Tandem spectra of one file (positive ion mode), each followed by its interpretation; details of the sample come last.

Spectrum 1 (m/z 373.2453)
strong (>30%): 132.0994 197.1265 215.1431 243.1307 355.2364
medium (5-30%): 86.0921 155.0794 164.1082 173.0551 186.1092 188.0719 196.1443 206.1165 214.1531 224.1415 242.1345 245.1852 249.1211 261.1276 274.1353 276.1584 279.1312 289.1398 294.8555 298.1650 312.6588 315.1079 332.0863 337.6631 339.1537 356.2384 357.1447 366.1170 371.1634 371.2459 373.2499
Best ion formula, uncertain: C17H33N4O5+. This spectrum alone may not be enough to confirm it. tR 2.5 min.
Annotated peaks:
m/z 173.0551 C6H9N2O4+
m/z 196.1443 C10H18N3O+
m/z 197.1265 C10H17N2O2+
m/z 214.1531 C10H20N3O2+
m/z 215.1431 C15H19O+
m/z 224.1415 C16H18N+
m/z 242.1345 C10H18N4O3+•
m/z 245.1852 C12H25N2O3+
m/z 276.1584 C16H22NO3+ loss of CH11N3O2
m/z 298.1650 C15H24NO5+ loss of C2H9N3
m/z 356.2384 C17H32N4O4+•

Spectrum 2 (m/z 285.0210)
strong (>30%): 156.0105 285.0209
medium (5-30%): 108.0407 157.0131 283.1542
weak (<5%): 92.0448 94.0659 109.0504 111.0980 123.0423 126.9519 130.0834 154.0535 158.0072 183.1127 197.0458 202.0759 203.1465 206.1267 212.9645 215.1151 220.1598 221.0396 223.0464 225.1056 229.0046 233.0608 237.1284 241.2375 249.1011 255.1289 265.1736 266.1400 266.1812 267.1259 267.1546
[M+H]+ of C10H9ClN4O2S; best candidate, uncertain: Sulfaclozine, Nc1ccc(S(=O)(=O)Nc2cncc(Cl)n2)cc1. Likely class: Benzene and substituted derivatives. A better scan would help confirm this. tR 2.6 min.
Annotated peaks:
m/z 156.0105 C6H6NO2S+
m/z 285.0209 precursor
Structure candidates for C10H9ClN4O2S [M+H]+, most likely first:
Sulfaclozine, Nc1ccc(S(=O)(=O)Nc2cncc(Cl)n2)cc1: 0.52
Sulfachloropyridazine, Nc1ccc(S(=O)(=O)Nc2ccc(Cl)nn2)cc1: 0.22
other: 0.26

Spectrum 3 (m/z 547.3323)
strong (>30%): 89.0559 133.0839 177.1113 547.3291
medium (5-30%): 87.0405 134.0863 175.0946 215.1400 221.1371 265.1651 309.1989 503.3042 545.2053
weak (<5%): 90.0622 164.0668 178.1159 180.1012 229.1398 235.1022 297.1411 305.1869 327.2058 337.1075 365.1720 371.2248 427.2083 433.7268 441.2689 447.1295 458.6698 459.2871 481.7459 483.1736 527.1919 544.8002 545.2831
Ion formula C24H51O13+; adduct and structure open. A better scan would help confirm this. tR 2.6 min.

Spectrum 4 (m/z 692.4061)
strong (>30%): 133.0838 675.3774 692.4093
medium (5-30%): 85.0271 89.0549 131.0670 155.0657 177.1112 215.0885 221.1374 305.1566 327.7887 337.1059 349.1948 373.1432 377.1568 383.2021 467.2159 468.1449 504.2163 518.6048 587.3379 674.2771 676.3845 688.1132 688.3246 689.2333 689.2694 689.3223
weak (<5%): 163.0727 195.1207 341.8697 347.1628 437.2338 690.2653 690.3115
Precursor loses NH3 to 675.3774. No formula scored well. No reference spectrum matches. tR 2.7 min.

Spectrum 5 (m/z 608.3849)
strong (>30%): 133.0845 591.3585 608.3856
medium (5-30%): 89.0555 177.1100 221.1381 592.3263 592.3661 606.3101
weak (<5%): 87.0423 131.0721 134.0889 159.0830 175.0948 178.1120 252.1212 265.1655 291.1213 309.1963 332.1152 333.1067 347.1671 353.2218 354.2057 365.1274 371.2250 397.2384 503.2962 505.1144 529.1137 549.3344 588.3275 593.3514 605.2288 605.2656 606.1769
Likely HO-PEG13-OH, OCCOCCOCCOCCOCCOCCOCCOCCOCCOCCOCCOCCOCCO (C26H54O14, [M+NH4]+). Likely class: Organooxygen compounds. tR 2.6 min.
Annotated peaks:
m/z 133.0845 C6H13O3+ (*CCOCCOCCO)
m/z 175.0948 C8H15O4+
m/z 177.1100 C8H17O4+ (*CCOCCOCCOCCO)
m/z 221.1381 C10H21O5+ (*CCOCCOCCOCCOCCO)
m/z 252.1212 C13H18NO4+
m/z 291.1213 C16H19O5+
m/z 332.1152 C10H22NO11+
m/z 365.1274 C11H25O13+
m/z 371.2250 C16H35O9+ (*OCCOCCOCCOCCOCCOCCOCCOCCO)
m/z 591.3585 C26H55O14+ loss of NH3
m/z 608.3856 precursor
Structure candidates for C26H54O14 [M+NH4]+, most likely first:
HO-PEG13-OH, OCCOCCOCCOCCOCCOCCOCCOCCOCCOCCOCCOCCOCCO: 0.82
other: 0.18

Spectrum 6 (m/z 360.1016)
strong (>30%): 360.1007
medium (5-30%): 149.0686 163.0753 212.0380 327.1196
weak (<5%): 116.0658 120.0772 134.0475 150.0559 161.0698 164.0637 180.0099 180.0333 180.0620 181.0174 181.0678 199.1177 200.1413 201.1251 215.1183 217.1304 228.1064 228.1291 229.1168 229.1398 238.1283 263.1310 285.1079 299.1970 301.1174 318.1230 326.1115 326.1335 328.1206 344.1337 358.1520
[M+H]+ of C17H17N3O4S; best candidate, uncertain: Omeprazole sulfide 5-carboxylic acid, COc1ccc2nc(SCc3ncc(C(=O)O)c(OC)c3C)[nH]c2c1. Likely class: Benzimidazoles. tR 2.6 min.
Annotated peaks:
m/z 120.0772 C3H10N3O2+
m/z 134.0475 C7H6N2O+•
m/z 161.0698 C9H9N2O+
m/z 163.0753 C10H11O2+
m/z 180.0099 C8H6NO2S+
m/z 180.0333 C8H8N2OS+•
m/z 181.0678 C10H13OS+
m/z 200.1413 C14H18N+
m/z 212.0380 C9H10NO3S+
m/z 215.1183 C13H15N2O+
m/z 301.1174 C16H17N2O4+ loss of CHNS
m/z 326.1115 C17H16N3O4+ loss of H2S
m/z 327.1196 C17H17N3O4+•
m/z 360.1007 precursor
Structure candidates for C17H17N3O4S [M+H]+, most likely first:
Omeprazole sulfide 5-carboxylic acid, COc1ccc2nc(SCc3ncc(C(=O)O)c(OC)c3C)[nH]c2c1: 0.55
COC(=O)c1c[nH]c(CSc2nc3ccc(OC)cc3[nH]2)c(C)c1=O (in silico): 0.04
COC(=O)c1cnc(CSc2nc3ccc(OC)cc3[nH]2)cc1OC (in silico): 0.03
other: 0.38

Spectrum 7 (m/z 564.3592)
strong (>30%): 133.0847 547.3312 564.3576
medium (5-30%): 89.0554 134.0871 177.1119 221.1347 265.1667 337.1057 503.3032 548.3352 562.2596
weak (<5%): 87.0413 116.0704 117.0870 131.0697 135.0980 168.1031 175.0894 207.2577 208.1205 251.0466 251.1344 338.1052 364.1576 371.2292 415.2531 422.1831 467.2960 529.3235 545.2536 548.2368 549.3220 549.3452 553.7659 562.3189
Likely dodecaethylene glycol, OCCOCCOCCOCCOCCOCCOCCOCCOCCOCCOCCOCCO (C24H50O13, [M+NH4]+). Likely class: Organooxygen compounds. A better scan would help confirm this. tR 2.6 min.
Annotated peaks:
m/z 131.0697 C6H11O3+
m/z 133.0847 C6H13O3+ (*CCOCCOCCO)
m/z 177.1119 C8H17O4+ (*CCOCCOCCOCCO)
m/z 265.1667 C15H23NO3+•
m/z 503.3032 C22H47O12+ (*OCCOCCOCCOCCOCCOCCOCCOCCOCCOCCOCCO)
m/z 547.3312 C24H51O13+ loss of NH3
m/z 564.3576 precursor
Structure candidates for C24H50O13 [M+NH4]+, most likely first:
dodecaethylene glycol, OCCOCCOCCOCCOCCOCCOCCOCCOCCOCCOCCOCCO: 0.80
other: 0.20

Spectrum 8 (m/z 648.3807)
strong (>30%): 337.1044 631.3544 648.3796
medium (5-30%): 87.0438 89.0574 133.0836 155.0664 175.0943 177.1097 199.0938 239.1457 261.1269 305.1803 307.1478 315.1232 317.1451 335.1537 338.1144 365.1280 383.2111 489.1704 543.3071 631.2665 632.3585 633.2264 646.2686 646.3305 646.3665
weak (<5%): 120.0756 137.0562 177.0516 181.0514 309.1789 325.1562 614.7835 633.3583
Best ion formula, uncertain: C28H58NO15+. tR 2.6 min.
Annotated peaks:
m/z 87.0438 C4H7O2+
m/z 261.1269 C19H17O+
m/z 307.1478 C24H19+
m/z 315.1232 C18H19O5+
m/z 325.1562 C24H21O+
m/z 337.1044 C20H17O5+
m/z 365.1280 C11H25O13+
m/z 631.3544 C28H55O15+ loss of NH3
m/z 648.3796 precursor
Structure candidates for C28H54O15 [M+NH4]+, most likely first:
O=C(O)CCCCC(=O)OCCOCCOCCOCCOCCOCCOCCOCCOCCOCCOCCO: 0.04
OCCOCCOCCOCCOCCOCCOC1COC2C(OCCOCCOCCOCCOCCO)COC12 (in silico): 0.03
O=C(CCCCC(=O)OCCOCCOCCOCCOCCOCCO)OCCOCCOCCOCCOCCO (in silico): 0.03
other: 0.90

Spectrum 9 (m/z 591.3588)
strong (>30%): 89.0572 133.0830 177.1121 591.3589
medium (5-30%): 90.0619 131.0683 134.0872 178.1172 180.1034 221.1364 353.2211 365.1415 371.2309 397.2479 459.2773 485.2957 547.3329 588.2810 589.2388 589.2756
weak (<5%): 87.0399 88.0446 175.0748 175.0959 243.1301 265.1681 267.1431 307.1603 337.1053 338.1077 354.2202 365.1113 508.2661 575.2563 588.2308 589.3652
Ion formula C26H55O14+; adduct and structure open. A better scan would help confirm this. tR 2.6 min.

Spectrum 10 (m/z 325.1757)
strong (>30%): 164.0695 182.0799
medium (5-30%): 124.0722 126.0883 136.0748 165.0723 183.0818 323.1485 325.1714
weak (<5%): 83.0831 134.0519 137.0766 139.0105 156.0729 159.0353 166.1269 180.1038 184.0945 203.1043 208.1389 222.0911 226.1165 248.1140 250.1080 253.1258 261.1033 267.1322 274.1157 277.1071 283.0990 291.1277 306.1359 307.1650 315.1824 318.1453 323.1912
Ion formula C16H25N2O5+; adduct and structure open. A better scan would help confirm this. tR 2.6 min.
Annotated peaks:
m/z 136.0748 C8H10NO+
m/z 164.0695 C9H10NO2+
m/z 182.0799 C9H12NO3+
m/z 267.1322 C13H19N2O4+ loss of C3H6O
m/z 325.1714 precursor

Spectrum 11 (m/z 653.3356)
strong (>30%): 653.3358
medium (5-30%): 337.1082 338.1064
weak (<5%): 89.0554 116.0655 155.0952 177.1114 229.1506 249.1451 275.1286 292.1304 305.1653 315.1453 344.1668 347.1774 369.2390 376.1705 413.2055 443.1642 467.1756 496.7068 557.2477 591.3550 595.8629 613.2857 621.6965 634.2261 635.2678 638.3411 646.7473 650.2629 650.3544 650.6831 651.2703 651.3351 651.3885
Best ion formula, uncertain: C28H54NaO15+. Another ion of the same compound would help confirm this. tR 2.7 min.
Annotated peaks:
m/z 177.1114 C8H17O4+
m/z 249.1451 C13H22NaO3+
m/z 337.1082 C11H22NaO10+
m/z 653.3358 precursor

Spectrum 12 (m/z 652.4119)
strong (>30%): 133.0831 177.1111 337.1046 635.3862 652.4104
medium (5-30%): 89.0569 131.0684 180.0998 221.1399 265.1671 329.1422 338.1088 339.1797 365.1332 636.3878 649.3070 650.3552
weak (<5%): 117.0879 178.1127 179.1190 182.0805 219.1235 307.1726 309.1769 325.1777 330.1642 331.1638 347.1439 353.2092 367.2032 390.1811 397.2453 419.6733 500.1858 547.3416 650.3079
Ion formula C28H62NO15+; adduct and structure open. tR 2.7 min.

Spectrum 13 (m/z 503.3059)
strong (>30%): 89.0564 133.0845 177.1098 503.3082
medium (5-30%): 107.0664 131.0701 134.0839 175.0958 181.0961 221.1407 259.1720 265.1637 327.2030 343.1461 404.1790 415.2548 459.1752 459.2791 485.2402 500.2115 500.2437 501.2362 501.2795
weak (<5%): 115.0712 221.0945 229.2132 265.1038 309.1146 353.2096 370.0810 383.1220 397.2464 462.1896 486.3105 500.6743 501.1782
Likely undecaethylene glycol, OCCOCCOCCOCCOCCOCCOCCOCCOCCOCCOCCO (C22H46O12, [M+H]+). Likely class: Organooxygen compounds. A better scan would help confirm this. tR 2.6 min.
Annotated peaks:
m/z 131.0701 C6H11O3+
m/z 133.0845 C6H13O3+ (*CCOCCOCCO)
m/z 175.0958 C8H15O4+
m/z 221.0945 C16H13O+
m/z 265.1637 C12H25O6+ (*CCOCCOCCOCCOCCOCCO)
m/z 415.2548 C18H39O10+ (*OCCOCCOCCOCCOCCOCCOCCOCCOCCO)
m/z 459.2791 C20H43O11+ loss of C2H4O
m/z 503.3082 precursor
Structure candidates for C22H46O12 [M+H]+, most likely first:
undecaethylene glycol, OCCOCCOCCOCCOCCOCCOCCOCCOCCOCCOCCO: 0.79
other: 0.21

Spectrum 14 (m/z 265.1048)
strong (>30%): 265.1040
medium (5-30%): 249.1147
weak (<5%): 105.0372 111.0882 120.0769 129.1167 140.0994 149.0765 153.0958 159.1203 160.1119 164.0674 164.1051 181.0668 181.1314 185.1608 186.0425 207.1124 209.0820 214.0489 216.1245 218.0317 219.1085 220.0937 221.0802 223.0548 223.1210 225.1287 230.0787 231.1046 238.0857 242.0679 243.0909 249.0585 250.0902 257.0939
Best ion formula, uncertain: C14H17O5+. A better scan would help confirm this. tR 2.5 min.

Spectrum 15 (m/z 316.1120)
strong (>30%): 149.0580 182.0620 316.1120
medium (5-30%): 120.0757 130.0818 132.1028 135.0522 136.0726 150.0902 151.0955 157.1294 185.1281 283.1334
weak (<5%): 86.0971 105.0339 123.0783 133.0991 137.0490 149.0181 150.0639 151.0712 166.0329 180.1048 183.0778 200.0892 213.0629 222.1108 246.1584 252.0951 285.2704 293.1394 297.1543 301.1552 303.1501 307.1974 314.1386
C16H18N3O2S+; most likely C16H17N3O2S as [M+H]+. No structure assigned. Likely class: Benzimidazoles. A better scan would help confirm this. tR 2.6 min.
Annotated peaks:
m/z 105.0339 C7H5O+
m/z 120.0757 C3H10N3O2+
m/z 150.0902 C9H12NO+
m/z 182.0620 C9H12NOS+
m/z 316.1120 precursor
Structure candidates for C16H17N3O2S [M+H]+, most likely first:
Omeprazole 4-desmethylthioether, COc1ccc2nc(SCc3[nH]cc(C)c(=O)c3C)[nH]c2c1: 0.30
other: 0.70

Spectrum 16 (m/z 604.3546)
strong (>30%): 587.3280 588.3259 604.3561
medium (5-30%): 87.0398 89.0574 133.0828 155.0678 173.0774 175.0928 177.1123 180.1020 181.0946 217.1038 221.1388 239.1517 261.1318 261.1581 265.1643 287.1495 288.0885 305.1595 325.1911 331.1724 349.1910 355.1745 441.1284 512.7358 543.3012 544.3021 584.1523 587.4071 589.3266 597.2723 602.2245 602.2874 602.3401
C26H54NO14+; most likely C26H50O14 as [M+NH4]+. No structure assigned. A better scan would help confirm this. tR 2.6 min.
Annotated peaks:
m/z 177.1123 C8H17O4+
m/z 180.1020 C10H14NO2+
m/z 221.1388 C10H21O5+
m/z 261.1318 C12H21O6+
m/z 265.1643 C12H25O6+
m/z 305.1595 C14H25O7+
m/z 331.1724 C16H27O7+
m/z 543.3012 C24H47O13+ loss of C2H7NO
m/z 587.3280 C26H51O14+ loss of NH3
m/z 604.3561 precursor
Structure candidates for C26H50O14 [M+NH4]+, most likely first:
OCCOCCOCCOCCOCCOC1COC2C(OCCOCCOCCOCCOCCO)COC12 (in silico): 0.08
O=C(CCCCC(=O)OCCOCCOCCOCCOCCO)OCCOCCOCCOCCOCCO (in silico): 0.03
other: 0.89

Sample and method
Source: Homo sapiens
Instrument: maXis
Clinical group: healthy
Material: feces
Project: DrugMetabolism
Keywords: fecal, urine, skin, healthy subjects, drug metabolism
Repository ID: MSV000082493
